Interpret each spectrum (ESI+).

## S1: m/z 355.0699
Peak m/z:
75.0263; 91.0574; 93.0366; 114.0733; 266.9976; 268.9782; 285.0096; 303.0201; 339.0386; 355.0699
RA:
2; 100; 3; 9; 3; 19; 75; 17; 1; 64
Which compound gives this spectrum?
Reads as siloxane background ion. Confidence 0.95. Elutes at 11.5 min.

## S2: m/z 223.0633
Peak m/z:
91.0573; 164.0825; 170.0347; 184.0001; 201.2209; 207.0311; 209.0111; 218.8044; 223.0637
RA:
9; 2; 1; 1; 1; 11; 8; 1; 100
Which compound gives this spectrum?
Reads as siloxane background ion. A better scan would help confirm this. Confidence 0.93. Elutes at 11.5 min.

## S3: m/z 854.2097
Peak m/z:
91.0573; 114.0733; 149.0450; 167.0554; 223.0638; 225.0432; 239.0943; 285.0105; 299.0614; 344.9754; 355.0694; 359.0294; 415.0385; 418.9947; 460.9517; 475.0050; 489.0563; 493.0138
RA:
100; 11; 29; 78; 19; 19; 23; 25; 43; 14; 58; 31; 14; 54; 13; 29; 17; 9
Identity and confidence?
Reads as siloxane background ion. Confidence 0.95. Elutes at 11.4 min.

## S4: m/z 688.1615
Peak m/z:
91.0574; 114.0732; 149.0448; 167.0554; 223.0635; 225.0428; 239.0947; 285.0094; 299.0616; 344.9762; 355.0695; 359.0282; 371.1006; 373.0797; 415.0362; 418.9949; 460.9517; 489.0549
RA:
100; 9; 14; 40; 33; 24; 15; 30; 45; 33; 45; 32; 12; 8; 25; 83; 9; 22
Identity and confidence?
Reads as siloxane background ion. Confidence 0.95. Elutes at 11.4 min.

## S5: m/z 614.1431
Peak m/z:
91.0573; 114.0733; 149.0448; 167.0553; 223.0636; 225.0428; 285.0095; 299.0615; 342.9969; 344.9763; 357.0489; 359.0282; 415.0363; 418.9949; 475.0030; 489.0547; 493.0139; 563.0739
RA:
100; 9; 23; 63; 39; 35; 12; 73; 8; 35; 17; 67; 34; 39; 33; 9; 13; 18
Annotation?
Reads as siloxane background ion. Confidence 0.95. Elutes at 11.5 min.

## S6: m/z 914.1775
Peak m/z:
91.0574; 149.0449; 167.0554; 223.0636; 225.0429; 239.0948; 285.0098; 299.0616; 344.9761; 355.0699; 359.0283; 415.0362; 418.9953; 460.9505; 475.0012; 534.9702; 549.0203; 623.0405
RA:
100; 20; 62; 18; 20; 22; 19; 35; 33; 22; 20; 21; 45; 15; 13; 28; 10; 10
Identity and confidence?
Reads as siloxane background ion. Confidence 0.95. Elutes at 11.5 min.

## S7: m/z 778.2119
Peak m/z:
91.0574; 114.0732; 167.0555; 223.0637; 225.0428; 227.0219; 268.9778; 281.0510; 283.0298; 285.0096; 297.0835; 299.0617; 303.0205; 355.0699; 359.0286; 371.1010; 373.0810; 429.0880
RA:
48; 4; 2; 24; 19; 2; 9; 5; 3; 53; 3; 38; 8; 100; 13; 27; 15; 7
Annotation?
Reads as siloxane background ion. Confidence 0.95. Elutes at 11.5 min.

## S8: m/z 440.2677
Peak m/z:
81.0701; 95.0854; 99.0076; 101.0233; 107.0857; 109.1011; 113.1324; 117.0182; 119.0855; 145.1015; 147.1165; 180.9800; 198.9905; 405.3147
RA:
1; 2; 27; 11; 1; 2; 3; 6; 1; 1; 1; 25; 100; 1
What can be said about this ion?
Tentatively Docusate, CCCCC(CC)COC(=O)CC(C(=O)OCC(CC)CCCC)S(=O)(=O)O (C20H38O7S, [M+NH4]+). Class: Fatty Acyls. Confidence 0.65. Elutes at 11.5 min.
Chance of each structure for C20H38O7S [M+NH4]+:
  Docusate, CCCCC(CC)COC(=O)CC(C(=O)OCC(CC)CCCC)S(=O)(=O)O 0.65
  1,4-di(octan-3-yloxy)-1,4-dioxobutane-2-sulfonic acid, CCCCCC(CC)OC(=O)CC(C(=O)OC(CC)CCCCC)S(=O)(=O)O 0.04
  1,4-dioctoxy-1,4-dioxobutane-2-sulfonic acid, CCCCCCCCOC(=O)CC(C(=O)OCCCCCCCC)S(=O)(=O)O 0.03
  none of these 0.28
Peak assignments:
  99.0076 C4H3O3+
  101.0233 C4H5O3+
  117.0182 C4H5O4+
  180.9800 C4H5O6S+
  198.9905 C4H7O7S+

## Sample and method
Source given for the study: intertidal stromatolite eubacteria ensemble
Acquired on: Q Exactive
Sample metadata: site: S2; method: C18 reverse phase, positive ESI, Q Exactive; setting: stromatolite barrage pool; material: pool water (dissolved organic matter)
Data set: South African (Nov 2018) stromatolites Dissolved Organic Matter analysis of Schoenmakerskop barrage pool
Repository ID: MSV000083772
